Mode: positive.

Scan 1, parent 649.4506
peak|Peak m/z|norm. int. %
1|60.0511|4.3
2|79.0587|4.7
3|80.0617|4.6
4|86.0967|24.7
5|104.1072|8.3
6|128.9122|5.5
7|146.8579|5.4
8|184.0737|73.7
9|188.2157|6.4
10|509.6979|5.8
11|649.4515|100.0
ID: By mass alone: 104.1072 C5H14NO+, 86.0967 C5H12N+. No formula scored well. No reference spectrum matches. RT = 415 s

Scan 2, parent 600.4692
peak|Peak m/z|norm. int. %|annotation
1|87.0443|7.3|C4H7O2+
2|89.0599|100.0|C4H9O2+
3|104.1073|10.0|
4|133.0862|66.5|C6H13O3+
5|177.1126|12.6|C8H17O4+
6|415.2547|10.4|C18H39O10+
ID: Likely Polidocanol, CCCCCCCCCCCCOCCOCCOCCOCCOCCOCCOCCOCCOCCO or a close isomer (C30H62O10, [M+NH4]+). Class: Organooxygen compounds. RT = 415 s.
Ranked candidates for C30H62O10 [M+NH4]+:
Polidocanol, CCCCCCCCCCCCOCCOCCOCCOCCOCCOCCOCCOCCOCCO 0.87
none of these 0.13

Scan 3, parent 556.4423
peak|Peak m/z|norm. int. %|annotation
1|89.0599|100.0|C4H9O2+
2|133.0861|60.3|C6H13O3+
3|177.1124|19.0|C8H17O4+
4|371.2283|20.7|C16H35O9+
ID: Likely Octaethylene glycol monododecyl ether, CCCCCCCCCCCCOCCOCCOCCOCCOCCOCCOCCOCCO or a close isomer (C28H58O9, [M+NH4]+). RT = 416 s.
Ranked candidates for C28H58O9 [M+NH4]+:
Octaethylene glycol monododecyl ether, CCCCCCCCCCCCOCCOCCOCCOCCOCCOCCOCCOCCO 0.75
none of these 0.25

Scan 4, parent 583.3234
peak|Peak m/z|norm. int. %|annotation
1|57.0703|16.3|C4H9+
2|69.0701|5.1|C5H9+
3|71.0859|15.9|C5H11+
4|81.0701|6.6|C6H9+
5|85.1013|8.0|C6H13+
6|89.0600|5.9|C4H9O2+
7|95.0859|18.8|C7H11+
8|97.1015|5.5|C7H13+
9|98.9844|25.4|H4O4P+
10|101.0234|4.0|C4H5O3+
11|109.1011|4.4|C8H13+
12|155.0106|100.0|C3H8O5P+
13|175.0605|5.2|C7H11O5+
14|236.7868|4.5|
15|314.3245|4.1|
16|319.9870|4.0|
17|333.7968|5.0|
18|341.3047|37.8|C21H41O3+
19|370.1024|4.4|
20|441.3204|6.8|C25H45O6+
ID: Likely the lipid LPI 18:0 (C27H53O12P, [M+H-H2O]+). RT = 416 s

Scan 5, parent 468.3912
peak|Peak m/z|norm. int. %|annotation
1|57.0703|3.3|
2|62.0605|8.1|
3|89.0598|100.0|
4|133.0861|61.5|
5|177.1125|14.4|
6|283.1755|33.4|C12H27O7+
7|295.3185|12.2|
ID: Ion C24H54NO7+, likely [M+NH4]+ of C24H50O7; structure open. RT = 419 s.
Ranked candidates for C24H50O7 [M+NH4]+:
Hexaethylene glycol monododecyl ether, CCCCCCCCCCCCOCCOCCOCCOCCOCCOCCO 0.15
CCCCCCCCCCC(C)OCCOCCOCCOCCOCCOCCO (in silico) 0.05
CCCCCCCC(CCCC)OCCOCCOCCOCCOCCOCCO 0.04
none of these 0.76

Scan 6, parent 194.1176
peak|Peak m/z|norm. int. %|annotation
1|58.0656|17.5|C3H8N+
2|89.0598|7.3|
3|107.0492|4.6|C7H7O+
4|135.0442|65.9|C8H7O2+
5|188.9250|2.4|
6|194.1178|100.0|precursor
ID: Tentatively (4-carboxyphenyl)methyl-trimethylazanium, C[N+](C)(C)Cc1ccc(C(=O)O)cc1 (C11H16NO2, [M]+). RT = 419 s.
Ranked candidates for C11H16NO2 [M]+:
(4-carboxyphenyl)methyl-trimethylazanium, C[N+](C)(C)Cc1ccc(C(=O)O)cc1 0.57
(3-carboxyphenyl)methyl-trimethylazanium, C[N+](C)(C)Cc1cccc(C(=O)O)c1 0.06
none of these 0.37

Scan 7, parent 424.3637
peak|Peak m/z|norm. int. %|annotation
1|62.0762|3.7|
2|89.0598|100.0|
3|94.9721|4.5|
4|133.0860|64.9|
5|176.8904|4.8|
6|177.1129|8.5|
7|184.0716|4.6|
8|239.1497|73.6|C10H23O6+
9|339.2722|5.0|
10|371.7319|4.9|
11|381.0955|4.8|
12|386.1624|4.5|
13|396.4214|7.3|
ID: Likely Laureth-5, CCCCCCCCCCCCOCCOCCOCCOCCOCCO or a close isomer (C22H46O6, [M+NH4]+). Class: Organooxygen compounds. RT = 420 s.
Ranked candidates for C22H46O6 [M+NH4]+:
Laureth-5, CCCCCCCCCCCCOCCOCCOCCOCCOCCO 0.48
CCCCCCCCCCC(C)OCCOCCOCCOCCOCCO 0.17
CCCCCCCCCC(CC)OCCOCCOCCOCCOCCO 0.09
CCCCCCCC(CCCC)OCCOCCOCCOCCOCCO 0.04
none of these 0.22

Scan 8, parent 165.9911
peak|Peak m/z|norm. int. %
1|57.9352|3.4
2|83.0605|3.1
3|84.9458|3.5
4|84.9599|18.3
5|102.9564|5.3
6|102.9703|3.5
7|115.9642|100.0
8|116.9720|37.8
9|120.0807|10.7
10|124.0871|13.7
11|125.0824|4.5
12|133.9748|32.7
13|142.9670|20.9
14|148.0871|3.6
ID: Likely inorganic or metal-containing ion. RT = 421 s

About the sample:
Source: Mus musculus
MS platform: Q Exactive
Study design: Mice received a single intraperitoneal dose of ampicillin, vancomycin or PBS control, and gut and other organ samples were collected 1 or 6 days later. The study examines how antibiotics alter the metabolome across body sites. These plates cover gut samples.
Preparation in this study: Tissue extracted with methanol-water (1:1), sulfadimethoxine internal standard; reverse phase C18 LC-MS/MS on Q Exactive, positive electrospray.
Extract: methanol-water (1:1)
Method: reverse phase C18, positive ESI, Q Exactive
Material: esophagus
Title: ABX 3D Mouse Plates 1-16
Keywords: 3DMouse
Repository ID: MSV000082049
